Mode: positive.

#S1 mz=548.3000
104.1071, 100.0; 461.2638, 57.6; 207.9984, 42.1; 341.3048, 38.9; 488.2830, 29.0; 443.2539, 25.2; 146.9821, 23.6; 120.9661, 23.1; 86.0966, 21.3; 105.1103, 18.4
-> Low-mass fragments fit 104.1071 C5H14NO+, 86.0966 C5H12N+. Commonly read as 104.1071 (choline), though other structures fit. Formula: undetermined. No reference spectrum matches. RT 6.9 min.

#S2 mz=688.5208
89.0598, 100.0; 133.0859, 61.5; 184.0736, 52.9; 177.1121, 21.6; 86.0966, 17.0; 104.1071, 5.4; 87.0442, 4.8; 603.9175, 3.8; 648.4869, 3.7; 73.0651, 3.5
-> Low-mass fragments fit 133.0859 C6H13O3+, 104.1071 C5H14NO+, 89.0598 C4H9O2+, 86.0966 C5H12N+. Commonly read as 133.0859 (polyethylene glycol unit), 89.0598 (polyethylene glycol unit), though other structures fit. Formula: undetermined. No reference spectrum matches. RT 6.9 min.

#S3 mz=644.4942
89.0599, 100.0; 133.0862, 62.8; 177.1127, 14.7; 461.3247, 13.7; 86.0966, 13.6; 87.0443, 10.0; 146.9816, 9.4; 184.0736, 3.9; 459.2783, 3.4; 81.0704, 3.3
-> C32H70NO11+; most likely C32H66O11 as [M+NH4]+. No structure assigned. Estimated probability 0.86. RT 6.9 min.
Chance of each structure for C32H66O11 [M+NH4]+: CCCCCCCCCCCCOCCOCCOCCOCCOCCOCCOCCOCCOCCOCCO, p=0.37 | CC(C)CC(C)CC(CC(C)C)OCCOCCOCCOCCOCCOCCOCCOCCOCCOCCO, p=0.06 | CCCCCCCCCCC(C)OCCOCCOCCOCCOCCOCCOCCOCCOCCOCCO (in silico), p=0.04 | something else, p=0.53
Annotated peaks: 87.0443 C4H7O2+ | 89.0599 C4H9O2+ | 133.0862 C6H13O3+ | 177.1127 C8H17O4+

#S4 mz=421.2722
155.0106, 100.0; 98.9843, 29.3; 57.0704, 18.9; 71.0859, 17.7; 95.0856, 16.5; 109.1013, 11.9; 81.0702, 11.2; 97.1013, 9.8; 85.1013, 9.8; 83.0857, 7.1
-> Best ion formula, uncertain: C21H42O6P+. Estimated probability 0.74. RT 6.9 min.
Chance of each structure for C21H41O6P [M+H]+: CPA(18:0/0:0), CCCCCCCCCCCCCCCCCC(=O)OCC1COP(=O)(O)O1, p=0.41 | something else, p=0.59
Annotated peaks: 57.0704 C4H9+ | 71.0859 C5H11+ | 81.0702 C6H9+ | 83.0857 C6H11+ | 85.1013 C6H13+ | 95.0856 C7H11+ | 97.1013 C7H13+ | 98.9843 H4O4P+ | 109.1013 C8H13+ | 155.0106 C3H8O5P+

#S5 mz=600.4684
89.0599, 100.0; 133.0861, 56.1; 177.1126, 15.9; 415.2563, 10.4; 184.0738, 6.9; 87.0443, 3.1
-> Likely Polidocanol, CCCCCCCCCCCCOCCOCCOCCOCCOCCOCCOCCOCCOCCO or a close isomer (C30H62O10, [M+NH4]+). Class: Organooxygen compounds. Estimated probability 0.85. RT 6.9 min.
Chance of each structure for C30H62O10 [M+NH4]+: Polidocanol, CCCCCCCCCCCCOCCOCCOCCOCCOCCOCCOCCOCCOCCO, p=0.85 | something else, p=0.15
Annotated peaks: 89.0599 C4H9O2+ | 133.0861 C6H13O3+ | 177.1126 C8H17O4+

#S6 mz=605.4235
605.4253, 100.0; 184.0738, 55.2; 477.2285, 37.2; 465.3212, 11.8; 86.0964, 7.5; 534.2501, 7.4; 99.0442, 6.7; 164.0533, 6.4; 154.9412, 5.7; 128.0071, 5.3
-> Low-mass fragments fit 99.0442 C5H7O2+, 86.0964 C5H12N+. Formula: undetermined. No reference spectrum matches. RT 6.9 min.

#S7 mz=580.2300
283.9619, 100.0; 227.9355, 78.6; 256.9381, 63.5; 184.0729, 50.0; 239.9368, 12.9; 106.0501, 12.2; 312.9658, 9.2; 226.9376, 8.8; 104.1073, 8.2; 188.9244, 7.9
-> Low-mass fragments fit 106.0501 C3H8NO3+, 104.1073 C5H14NO+. Formula: undetermined. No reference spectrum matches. RT 6.9 min.

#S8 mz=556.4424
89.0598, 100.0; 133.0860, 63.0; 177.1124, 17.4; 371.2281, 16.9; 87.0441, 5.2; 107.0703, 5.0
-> Likely Octaethylene glycol monododecyl ether, CCCCCCCCCCCCOCCOCCOCCOCCOCCOCCOCCOCCO or a close isomer (C28H58O9, [M+NH4]+). Estimated probability 0.71. RT 6.9 min.
Chance of each structure for C28H58O9 [M+NH4]+: Octaethylene glycol monododecyl ether, CCCCCCCCCCCCOCCOCCOCCOCCOCCOCCOCCOCCO, p=0.71 | something else, p=0.29
Annotated peaks: 87.0441 C4H7O2+ | 89.0598 C4H9O2+ | 107.0703 C4H11O3+ | 133.0860 C6H13O3+ | 177.1124 C8H17O4+ | 371.2281 C16H35O9+

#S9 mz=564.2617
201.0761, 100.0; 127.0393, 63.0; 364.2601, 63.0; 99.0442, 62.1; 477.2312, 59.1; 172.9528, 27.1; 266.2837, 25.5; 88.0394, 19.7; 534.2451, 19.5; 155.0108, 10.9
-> Low-mass fragments fit 127.0393 C6H7O3+, 99.0442 C5H7O2+, 88.0394 C3H6NO2+. Formula: undetermined. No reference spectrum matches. RT 6.9 min.

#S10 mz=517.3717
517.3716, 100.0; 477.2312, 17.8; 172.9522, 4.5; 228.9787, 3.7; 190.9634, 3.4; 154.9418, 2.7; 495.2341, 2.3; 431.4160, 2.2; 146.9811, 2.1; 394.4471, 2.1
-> Composition C26H54NaO8+; not identified further. Another ion of the same compound would help confirm this. RT 6.9 min.

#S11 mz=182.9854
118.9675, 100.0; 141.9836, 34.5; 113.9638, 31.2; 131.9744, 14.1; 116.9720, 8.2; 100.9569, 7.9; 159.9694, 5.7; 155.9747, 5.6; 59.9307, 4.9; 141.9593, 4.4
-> Likely inorganic or metal-containing ion. Estimated probability 0.80. RT 7.0 min.

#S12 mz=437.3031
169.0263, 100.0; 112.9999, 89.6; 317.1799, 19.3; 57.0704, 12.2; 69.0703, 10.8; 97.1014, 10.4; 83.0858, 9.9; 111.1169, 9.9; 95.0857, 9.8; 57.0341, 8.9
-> C22H46O6P+; most likely C22H45O6P as [M+H]+. No structure assigned. A better scan would help confirm this. Estimated probability 0.75. RT 7.0 min.
Chance of each structure for C22H45O6P [M+H]+: CCCCCCCCC=CCCCCCCCCOCC(O)COP(=O)(O)OC (in silico), p=0.13 | something else, p=0.87
Annotated peaks: 57.0341 C3H5O+ | 57.0704 C4H9+ | 69.0703 C5H9+ | 83.0858 C6H11+ | 95.0857 C7H11+ | 97.1014 C7H13+ | 111.1169 C8H15+ | 112.9999 CH6O4P+ | 169.0263 C4H10O5P+

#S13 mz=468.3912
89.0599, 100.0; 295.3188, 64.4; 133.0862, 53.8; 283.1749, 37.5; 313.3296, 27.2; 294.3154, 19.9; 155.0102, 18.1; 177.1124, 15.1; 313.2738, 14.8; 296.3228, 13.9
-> C24H54NO7+; most likely C24H50O7 as [M+NH4]+. No structure assigned. A better scan would help confirm this. Estimated probability 0.77. RT 7.0 min.
Chance of each structure for C24H50O7 [M+NH4]+: Hexaethylene glycol monododecyl ether, CCCCCCCCCCCCOCCOCCOCCOCCOCCOCCO, p=0.11 | CCCCCCCC(CCCC)OCCOCCOCCOCCOCCOCCO, p=0.05 | CCCCCCCCCCC(C)OCCOCCOCCOCCOCCOCCO (in silico), p=0.03 | something else, p=0.81
Annotated peaks: 283.1749 C12H27O7+

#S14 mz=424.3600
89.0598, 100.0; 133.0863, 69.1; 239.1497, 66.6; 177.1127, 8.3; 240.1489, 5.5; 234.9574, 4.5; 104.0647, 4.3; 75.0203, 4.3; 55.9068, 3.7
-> Low-mass fragments fit 133.0863 C6H13O3+, 89.0598 C4H9O2+. Commonly read as 133.0863 (polyethylene glycol unit), 89.0598 (polyethylene glycol unit), though other structures fit. Formula: undetermined. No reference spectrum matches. RT 7.0 min.

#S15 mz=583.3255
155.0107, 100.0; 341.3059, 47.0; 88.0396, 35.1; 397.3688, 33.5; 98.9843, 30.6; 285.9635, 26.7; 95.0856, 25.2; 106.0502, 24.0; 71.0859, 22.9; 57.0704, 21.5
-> Probably LPI 18:0, C27H53O12P, as [M+H-H2O]+. Estimated probability 0.77. RT 7.0 min.
Annotated peaks: 57.0704 C4H9+ | 71.0859 C5H11+ | 95.0856 C7H11+ | 98.9843 H4O4P+ | 155.0107 C3H8O5P+ | 341.3059 C21H41O3+ | 397.3688 C25H49O3+

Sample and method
Source: Mus musculus
Instrument: Q Exactive
Preparation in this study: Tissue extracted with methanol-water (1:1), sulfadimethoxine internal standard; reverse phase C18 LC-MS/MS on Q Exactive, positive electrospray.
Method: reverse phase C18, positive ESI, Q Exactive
Material: esophagus
Extract: methanol-water (1:1)
Title: ABX 3D Mouse Plates 1-16
